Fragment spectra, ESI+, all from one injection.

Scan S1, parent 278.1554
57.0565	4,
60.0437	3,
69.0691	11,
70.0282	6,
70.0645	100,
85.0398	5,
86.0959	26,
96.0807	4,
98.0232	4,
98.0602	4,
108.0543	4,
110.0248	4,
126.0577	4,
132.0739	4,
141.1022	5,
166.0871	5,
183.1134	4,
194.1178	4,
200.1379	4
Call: By mass alone: 86.0959 C5H12N+, 85.0398 C3H5N2O+, 70.0645 C4H8N+, 70.0282 C3H4NO+, 69.0691 C5H9+. Often a marker: 86.0959 (leucine or isoleucine immonium), 70.0645 (proline immonium); isomers are possible. Retention time: 516 s.

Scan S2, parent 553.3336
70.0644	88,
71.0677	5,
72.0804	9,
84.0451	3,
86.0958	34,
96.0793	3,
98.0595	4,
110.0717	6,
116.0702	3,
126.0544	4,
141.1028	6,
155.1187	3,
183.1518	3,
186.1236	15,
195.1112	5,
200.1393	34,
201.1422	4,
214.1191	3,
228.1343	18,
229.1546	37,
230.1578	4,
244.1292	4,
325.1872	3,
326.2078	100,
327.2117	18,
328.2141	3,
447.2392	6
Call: Tentatively CCC(C)C(NC(=O)C(N)CC(N)=O)C(=O)N1CCCC1C(=O)N1CCCC1C(=O)NC(CC(C)C)C(=O)O or a related isomer (C26H44N6O7, [M+H]+). Retention time: 513 s.
Peak assignments: 326.2078 C16H28N3O4+ | 244.1292 C10H18N3O4+ | 229.1546 C11H21N2O3+ | 228.1343 C10H18N3O3+ | 200.1393 C9H18N3O2+ | 186.1236 C8H16N3O2+ | 141.1028 C7H13N2O+ | 110.0717 C5H8N3+ | 98.0595 C5H8NO+ | 86.0958 C5H12N+ | 72.0804 C4H10N+ | 70.0644 C4H8N+
Possible structures for C26H44N6O7 [M+H]+ (probability): CCC(C)C(NC(=O)C(N)CC(N)=O)C(=O)N1CCCC1C(=O)N1CCCC1C(=O)NC(CC(C)C)C(=O)O 0.30 | CCC(C)C(NC(=O)C1CCCN1C(=O)C1CCCN1C(=O)C(NC(=O)C(N)CC(N)=O)C(C)CC)C(=O)O (in silico) 0.10 | other 0.60

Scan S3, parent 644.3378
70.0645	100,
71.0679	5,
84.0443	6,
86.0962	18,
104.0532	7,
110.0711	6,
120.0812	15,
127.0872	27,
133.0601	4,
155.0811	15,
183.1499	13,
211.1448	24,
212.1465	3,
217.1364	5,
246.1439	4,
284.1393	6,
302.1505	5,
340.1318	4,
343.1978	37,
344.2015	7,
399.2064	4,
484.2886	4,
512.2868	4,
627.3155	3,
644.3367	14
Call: Likely formula C31H45N7O8 ([M+H]+, ion C31H46N7O8+). Likely class: Polypeptides. Retention time: 515 s.
Peak assignments: 644.3367 C31H46N7O8+ (precursor) | 343.1978 C15H27N4O5+ | 302.1505 C16H20N3O3+ | 284.1393 C16H18N3O2+ | 211.1448 C11H19N2O2+ | 183.1499 C10H19N2O+ | 155.0811 C7H11N2O2+ | 127.0872 C6H11N2O+ | 120.0812 C8H10N+ | 110.0711 C5H8N3+ | 86.0962 C5H12N+ | 84.0443 C4H6NO+ | 70.0645 C4H8N+

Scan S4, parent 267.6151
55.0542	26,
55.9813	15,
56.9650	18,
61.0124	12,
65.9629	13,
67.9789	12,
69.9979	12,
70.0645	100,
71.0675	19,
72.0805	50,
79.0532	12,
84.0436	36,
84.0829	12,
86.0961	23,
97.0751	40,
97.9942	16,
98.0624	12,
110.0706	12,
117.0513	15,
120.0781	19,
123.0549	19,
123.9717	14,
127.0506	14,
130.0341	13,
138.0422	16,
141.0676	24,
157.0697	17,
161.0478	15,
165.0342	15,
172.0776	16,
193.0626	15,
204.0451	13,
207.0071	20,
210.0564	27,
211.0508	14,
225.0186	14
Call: By mass alone: 55.0542 C4H7+. Retention time: 512 s.

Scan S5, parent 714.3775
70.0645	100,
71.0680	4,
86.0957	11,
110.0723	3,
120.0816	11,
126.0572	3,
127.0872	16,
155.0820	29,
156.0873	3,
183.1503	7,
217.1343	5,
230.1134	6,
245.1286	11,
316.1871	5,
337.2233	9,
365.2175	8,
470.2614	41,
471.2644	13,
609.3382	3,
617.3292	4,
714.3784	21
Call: Likely formula C35H51N7O9 ([M+H]+, ion C35H52N7O9+). This scan alone may not settle the call. Retention time: 516 s.
Peak assignments: 714.3784 C35H52N7O9+ (precursor) | 470.2614 C21H36N5O7+ | 245.1286 C14H17N2O2+ | 230.1134 C9H16N3O4+ | 217.1343 C13H17N2O+ | 155.0820 C7H11N2O2+ | 127.0872 C6H11N2O+ | 120.0816 C8H10N+ | 86.0957 C5H12N+ | 70.0645 C4H8N+
Possible structures for C35H51N7O9 [M+H]+ (probability): CCC(C)C(NC(=O)C1CCCN1C(=O)CNC(=O)C1CCCN1C(=O)C(Cc1ccccc1)NC(=O)C1CCCN1)C(=O)NC(CO)C(=O)O (in silico) 0.10 | other 0.90

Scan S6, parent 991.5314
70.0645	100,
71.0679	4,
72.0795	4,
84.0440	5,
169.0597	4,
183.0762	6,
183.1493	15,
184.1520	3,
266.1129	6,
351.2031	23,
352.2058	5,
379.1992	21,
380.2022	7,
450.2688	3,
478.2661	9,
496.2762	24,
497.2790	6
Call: By mass alone: 84.0440 C4H6NO+, 70.0645 C4H8N+. Often a marker: 70.0645 (proline immonium); isomers are possible. Retention time: 514 s.

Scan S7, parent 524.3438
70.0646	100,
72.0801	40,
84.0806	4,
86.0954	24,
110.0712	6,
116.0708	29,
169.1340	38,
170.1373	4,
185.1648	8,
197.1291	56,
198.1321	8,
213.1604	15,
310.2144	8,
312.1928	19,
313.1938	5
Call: Tentatively CC(C)CC(NC(=O)C(N)C(C)C)C(=O)N1CCCC1C(=O)NC(C(=O)N1CCCC1C(=O)O)C(C)C or a related isomer (C26H45N5O6, [M+H]+). Retention time: 517 s.
Peak assignments: 312.1928 C15H26N3O4+ | 213.1604 C11H21N2O2+ | 197.1291 C10H17N2O2+ | 185.1648 C10H21N2O+ | 169.1340 C9H17N2O+ | 116.0708 C5H10NO2+ | 110.0712 C5H8N3+ | 84.0806 C5H10N+ | 72.0801 C4H10N+ | 70.0646 C4H8N+
Possible structures for C26H45N5O6 [M+H]+ (probability): CC(C)CC(NC(=O)C(N)C(C)C)C(=O)N1CCCC1C(=O)NC(C(=O)N1CCCC1C(=O)O)C(C)C 0.59 | CCC(C)C(NC(=O)C(N)C(C)C)C(=O)N1CCCC1C(=O)NC(C(=O)N1CCCC1C(=O)O)C(C)C (in silico) 0.03 | other 0.38

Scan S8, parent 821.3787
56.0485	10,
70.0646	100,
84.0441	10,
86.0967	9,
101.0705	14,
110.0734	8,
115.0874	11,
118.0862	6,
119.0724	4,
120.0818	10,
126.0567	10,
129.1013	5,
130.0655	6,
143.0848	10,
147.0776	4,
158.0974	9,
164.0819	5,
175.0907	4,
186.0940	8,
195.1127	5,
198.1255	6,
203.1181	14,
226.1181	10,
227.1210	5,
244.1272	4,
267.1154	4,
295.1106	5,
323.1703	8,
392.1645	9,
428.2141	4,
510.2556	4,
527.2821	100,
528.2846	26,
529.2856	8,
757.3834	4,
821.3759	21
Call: By mass alone: 143.0848 C11H11+, 130.0655 C9H8N+, 118.0862 C5H12NO2+, 115.0874 C5H11N2O+, 101.0705 C4H9N2O+, 86.0967 C5H12N+, 84.0441 C4H6NO+, 70.0646 C4H8N+. Often a marker: 70.0646 (proline immonium); isomers are possible. Retention time: 513 s.

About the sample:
Source: Pseudomonas aeruginosa
MS platform: timsTOF Pro
Sample: material: bacterial cell pellet; method: reversed-phase C18 LC-MS, ESI positive, timsTOF Pro; medium: LB medium; extract: methanol; time: grown to OD600 about 2; strain: isolate ZG316717
Dataset: Pseudomonas aeruginosa clinical isolates
